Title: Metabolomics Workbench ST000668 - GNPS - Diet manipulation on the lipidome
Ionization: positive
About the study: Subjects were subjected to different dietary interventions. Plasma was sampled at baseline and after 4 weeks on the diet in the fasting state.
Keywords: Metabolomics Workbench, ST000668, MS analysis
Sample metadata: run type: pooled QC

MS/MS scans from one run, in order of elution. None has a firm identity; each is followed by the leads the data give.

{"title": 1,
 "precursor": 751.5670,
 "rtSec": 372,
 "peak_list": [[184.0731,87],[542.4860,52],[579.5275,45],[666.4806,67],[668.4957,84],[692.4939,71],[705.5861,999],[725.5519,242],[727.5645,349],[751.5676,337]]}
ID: Tentative composition C41H81N2NaO6P+. A better scan would help confirm this.

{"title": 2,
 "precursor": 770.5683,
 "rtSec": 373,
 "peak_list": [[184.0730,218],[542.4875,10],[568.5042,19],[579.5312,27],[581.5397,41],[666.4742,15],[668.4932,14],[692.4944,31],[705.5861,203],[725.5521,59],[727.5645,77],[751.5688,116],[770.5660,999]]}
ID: Tentative composition C43H81NO8P+. Likely class: Glycerophospholipids. Estimated probability 0.76.
Assigned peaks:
- 770.5660 C43H81NO8P+ precursor
- 727.5645 C42H80O7P+ loss of HNCO
- 725.5521 C42H78O7P+ loss of CH3NO
- 692.4944 C40H71NO6P+ loss of C3H10O2
- 579.5312 C37H71O4+
- 184.0730 C5H15NO4P+

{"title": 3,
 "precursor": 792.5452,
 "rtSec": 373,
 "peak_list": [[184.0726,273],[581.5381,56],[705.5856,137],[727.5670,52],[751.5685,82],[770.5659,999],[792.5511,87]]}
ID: Tentative composition C43H80NNaO8P+. Another ion of the same compound would help confirm this. Much of the strong signal is not assigned to this ion.

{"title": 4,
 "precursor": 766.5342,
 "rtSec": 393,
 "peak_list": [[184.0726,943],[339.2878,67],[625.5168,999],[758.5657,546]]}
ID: Ion formula C43H77NO8P+; adduct and structure open.

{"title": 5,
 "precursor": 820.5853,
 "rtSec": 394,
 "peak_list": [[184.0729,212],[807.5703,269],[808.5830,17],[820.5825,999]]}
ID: Tentative composition C47H83NO8P+. Estimated probability 0.51.
Assigned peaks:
- 820.5825 C47H83NO8P+ precursor
- 184.0729 C5H15NO4P+

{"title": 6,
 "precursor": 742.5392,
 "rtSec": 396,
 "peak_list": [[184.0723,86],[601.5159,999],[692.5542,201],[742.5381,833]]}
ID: Tentative composition C41H77NO8P+. Estimated probability 0.81.
Assigned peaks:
- 742.5381 C41H77NO8P+ precursor
- 601.5159 C39H69O4+
- 184.0723 C5H15NO4P+

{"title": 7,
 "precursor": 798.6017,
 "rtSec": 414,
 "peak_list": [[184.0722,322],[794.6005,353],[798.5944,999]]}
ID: Tentative composition C45H85NO8P+. A better scan would help confirm this.

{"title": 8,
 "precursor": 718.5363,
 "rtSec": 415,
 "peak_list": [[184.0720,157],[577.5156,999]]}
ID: Tentative composition C39H77NO8P+. Likely class: Glycerophospholipids. Estimated probability 0.81.
Assigned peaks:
- 577.5156 C37H69O4+
- 184.0720 C5H15NO4P+
